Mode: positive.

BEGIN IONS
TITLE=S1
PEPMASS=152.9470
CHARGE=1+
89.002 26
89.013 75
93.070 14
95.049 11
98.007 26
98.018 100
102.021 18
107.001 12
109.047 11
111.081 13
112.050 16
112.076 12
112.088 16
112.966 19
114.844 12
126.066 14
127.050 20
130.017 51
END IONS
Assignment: No confident match or formula. tR 472 s.

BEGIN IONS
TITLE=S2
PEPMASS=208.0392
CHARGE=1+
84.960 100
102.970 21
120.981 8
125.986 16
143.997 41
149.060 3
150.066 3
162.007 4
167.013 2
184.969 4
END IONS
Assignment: Reads as calcium adduct ion (CaC7H10N3O2+). Confidence 0.80. tR 473 s.

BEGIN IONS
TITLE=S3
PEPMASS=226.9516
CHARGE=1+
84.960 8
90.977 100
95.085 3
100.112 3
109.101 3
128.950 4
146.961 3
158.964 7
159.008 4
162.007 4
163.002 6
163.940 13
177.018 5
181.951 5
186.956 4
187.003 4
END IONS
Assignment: Likely inorganic or metal-containing ion. Confidence 0.80. tR 474 s.

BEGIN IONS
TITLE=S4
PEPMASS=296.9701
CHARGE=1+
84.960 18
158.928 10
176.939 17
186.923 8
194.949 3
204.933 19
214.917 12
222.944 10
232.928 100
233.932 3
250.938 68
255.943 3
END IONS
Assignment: Likely inorganic or metal-containing ion. Confidence 0.80. tR 477 s.

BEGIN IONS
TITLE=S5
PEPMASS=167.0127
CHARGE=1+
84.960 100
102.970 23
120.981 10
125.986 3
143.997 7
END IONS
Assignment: Likely inorganic or metal-containing ion. Confidence 0.80. tR 482 s.

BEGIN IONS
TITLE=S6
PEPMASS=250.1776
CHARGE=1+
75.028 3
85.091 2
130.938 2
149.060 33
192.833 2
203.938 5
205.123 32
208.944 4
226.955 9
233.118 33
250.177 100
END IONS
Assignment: Ion formula C13H25NNaO2+; adduct and structure open. This ion alone may not settle the call. tR 484 s.

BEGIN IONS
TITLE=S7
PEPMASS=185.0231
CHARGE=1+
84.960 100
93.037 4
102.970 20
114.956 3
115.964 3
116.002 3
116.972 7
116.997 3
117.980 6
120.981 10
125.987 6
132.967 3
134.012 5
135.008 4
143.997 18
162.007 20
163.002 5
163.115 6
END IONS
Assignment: Reads as calcium adduct ion (CaC5H9N2O3+). Confidence 0.93. tR 486 s.

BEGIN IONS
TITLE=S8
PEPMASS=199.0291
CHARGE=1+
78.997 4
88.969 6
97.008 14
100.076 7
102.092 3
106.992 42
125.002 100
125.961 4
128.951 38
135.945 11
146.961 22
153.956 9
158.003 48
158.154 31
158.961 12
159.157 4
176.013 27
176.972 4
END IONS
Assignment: Reads as iron adduct ion (FeC7H13NO2+). A better scan would help confirm this. Confidence 0.95. tR 486 s.

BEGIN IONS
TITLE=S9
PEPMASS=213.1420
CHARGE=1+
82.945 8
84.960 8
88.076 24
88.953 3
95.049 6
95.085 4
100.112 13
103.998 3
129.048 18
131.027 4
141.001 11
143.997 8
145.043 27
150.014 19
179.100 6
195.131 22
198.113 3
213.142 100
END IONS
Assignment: Precursor loses H2O to 195.131. tR 492 s.

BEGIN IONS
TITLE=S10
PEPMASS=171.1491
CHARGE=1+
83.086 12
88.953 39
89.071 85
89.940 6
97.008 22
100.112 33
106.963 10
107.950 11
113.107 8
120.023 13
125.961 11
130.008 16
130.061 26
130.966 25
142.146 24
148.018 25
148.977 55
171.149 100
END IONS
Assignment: C9H19N2O+; most likely C9H18N2O as [M+H]+. No structure assigned. tR 495 s.

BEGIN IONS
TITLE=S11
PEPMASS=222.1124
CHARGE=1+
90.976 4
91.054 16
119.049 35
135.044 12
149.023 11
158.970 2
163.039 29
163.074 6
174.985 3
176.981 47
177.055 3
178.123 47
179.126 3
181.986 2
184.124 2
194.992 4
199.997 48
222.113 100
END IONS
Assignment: Ion formula probably C12H16NO3+. Confidence 0.69. tR 498 s.
Assigned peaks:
222.113 = precursor
178.123 = C11H16NO+ (loss of CO2)
177.055 = C10H9O3+ (loss of C2H7N)
163.074 = C10H11O2+ (loss of C2H5NO)
163.039 = C9H7O3+ (loss of C3H9N)
149.023 = C8H5O3+ (loss of C4H11N)
135.044 = C8H7O2+ (loss of C4H9NO)
119.049 = C8H7O+
91.054 = C7H7+

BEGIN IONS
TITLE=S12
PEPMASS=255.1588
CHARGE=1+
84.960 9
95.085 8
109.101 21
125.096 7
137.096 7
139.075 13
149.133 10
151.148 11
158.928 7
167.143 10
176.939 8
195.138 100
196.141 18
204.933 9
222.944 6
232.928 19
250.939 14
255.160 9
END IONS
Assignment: C14H23O4+; most likely C14H22O4 as [M+H]+. No structure assigned. Confidence 0.89. tR 501 s.
Assigned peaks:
255.160 = precursor
195.138 = C12H19O2+ (loss of C2H4O2)
167.143 = C11H19O+ (loss of C3H4O3)
151.148 = C11H19+
149.133 = C11H17+
139.075 = C8H11O2+
137.096 = C9H13O+
125.096 = C8H13O+
109.101 = C8H13+
95.085 = C7H11+

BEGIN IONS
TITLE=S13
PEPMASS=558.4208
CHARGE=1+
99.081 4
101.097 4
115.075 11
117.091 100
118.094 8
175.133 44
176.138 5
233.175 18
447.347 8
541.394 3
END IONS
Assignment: Tentatively PPG (9), CC(O)COC(C)COC(C)COC(C)COC(C)COC(C)COC(C)COC(C)COC(C)CO (C27H56O10, [M+NH4]+). Confidence 0.67. tR 502 s.
Assigned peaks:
233.175 = C12H25O4+
175.133 = C9H19O3+
117.091 = C6H13O2+
115.075 = C6H11O2+
99.081 = C6H11O+
Possible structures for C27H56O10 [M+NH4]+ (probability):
PPG (9), CC(O)COC(C)COC(C)COC(C)COC(C)COC(C)COC(C)COC(C)COC(C)CO: 0.67
none of these: 0.33

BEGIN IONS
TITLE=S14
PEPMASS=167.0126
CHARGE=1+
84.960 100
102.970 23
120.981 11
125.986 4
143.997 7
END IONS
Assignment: Likely inorganic or metal-containing ion. Confidence 0.80. tR 503 s.

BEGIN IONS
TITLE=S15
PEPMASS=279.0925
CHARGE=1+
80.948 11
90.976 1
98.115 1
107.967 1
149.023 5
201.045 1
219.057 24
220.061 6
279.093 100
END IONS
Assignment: Ion formula probably C18H16OP+. tR 503 s.

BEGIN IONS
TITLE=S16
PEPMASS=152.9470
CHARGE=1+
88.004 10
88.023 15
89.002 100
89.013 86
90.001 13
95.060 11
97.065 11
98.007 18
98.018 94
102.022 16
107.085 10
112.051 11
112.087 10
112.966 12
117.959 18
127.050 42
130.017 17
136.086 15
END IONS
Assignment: No annotation. tR 508 s.

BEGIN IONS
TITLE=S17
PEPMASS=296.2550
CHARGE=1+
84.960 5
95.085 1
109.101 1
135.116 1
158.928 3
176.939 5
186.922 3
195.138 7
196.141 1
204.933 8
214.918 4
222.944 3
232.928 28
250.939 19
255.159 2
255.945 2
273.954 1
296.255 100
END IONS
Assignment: Likely inorganic or metal-containing ion. Confidence 0.80. tR 509 s.

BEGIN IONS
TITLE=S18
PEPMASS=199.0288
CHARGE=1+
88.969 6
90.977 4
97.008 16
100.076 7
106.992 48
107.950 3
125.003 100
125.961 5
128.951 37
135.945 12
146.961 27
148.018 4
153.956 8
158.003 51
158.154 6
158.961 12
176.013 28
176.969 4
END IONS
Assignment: Likely inorganic or metal-containing ion. A better scan would help confirm this. Confidence 0.77. tR 513 s.

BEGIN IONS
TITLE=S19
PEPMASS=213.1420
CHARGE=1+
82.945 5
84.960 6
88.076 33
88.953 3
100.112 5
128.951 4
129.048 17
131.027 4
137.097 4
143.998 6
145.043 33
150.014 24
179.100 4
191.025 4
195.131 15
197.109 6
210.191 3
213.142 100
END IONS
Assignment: Precursor loses H2O to 195.131. tR 522 s.

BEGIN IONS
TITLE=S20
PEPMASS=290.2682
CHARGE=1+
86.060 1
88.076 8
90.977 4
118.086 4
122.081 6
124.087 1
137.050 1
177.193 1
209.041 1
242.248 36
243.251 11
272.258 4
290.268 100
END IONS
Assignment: C16H36NO3+; most likely C16H35NO3 as [M+H]+. No structure assigned. Confidence 0.80. tR 523 s.
Assigned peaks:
290.268 = precursor
272.258 = C16H34NO2+ (loss of H2O)
242.248 = C15H32NO+ (loss of CH4O2)
122.081 = C4H12NO3+
118.086 = C5H12NO2+
88.076 = C4H10NO+
Possible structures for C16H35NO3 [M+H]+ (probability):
N,N-bis(2-hydroxyethyl)dodecan-1-amine oxide, CCCCCCCCCCCC[N+]([O-])(CCO)CCO: 0.46
none of these: 0.54

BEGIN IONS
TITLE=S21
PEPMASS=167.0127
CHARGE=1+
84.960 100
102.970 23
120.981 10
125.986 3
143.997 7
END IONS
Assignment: Likely inorganic or metal-containing ion. Confidence 0.80. tR 524 s.

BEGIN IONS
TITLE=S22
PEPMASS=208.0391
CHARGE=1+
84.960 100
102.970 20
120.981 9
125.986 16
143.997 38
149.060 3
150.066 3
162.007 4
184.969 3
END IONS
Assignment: Reads as calcium adduct ion (CaC7H10N3O2+). Confidence 0.80. tR 527 s.

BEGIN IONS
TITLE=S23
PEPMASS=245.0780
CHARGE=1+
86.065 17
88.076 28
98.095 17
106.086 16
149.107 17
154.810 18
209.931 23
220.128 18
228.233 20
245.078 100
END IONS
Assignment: Ion formula probably C12H14NaO4+. A better scan would help confirm this. tR 531 s.

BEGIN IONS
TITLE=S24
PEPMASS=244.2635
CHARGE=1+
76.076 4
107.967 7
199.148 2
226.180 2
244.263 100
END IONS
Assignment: C15H34NO+; most likely C15H33NO as [M+H]+. No structure assigned. tR 533 s.

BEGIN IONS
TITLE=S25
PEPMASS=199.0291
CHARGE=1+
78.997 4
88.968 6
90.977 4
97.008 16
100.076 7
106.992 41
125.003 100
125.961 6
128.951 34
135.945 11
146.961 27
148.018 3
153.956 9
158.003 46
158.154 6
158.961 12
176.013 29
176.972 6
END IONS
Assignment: Reads as iron adduct ion (FeC7H13NO2+). A better scan would help confirm this. Confidence 0.95. tR 534 s.

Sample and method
Instrument: Q Exactive
Sample: method: positive mode; run type: blank
Dataset: Marine DOM Hawaii K-Bay Survey
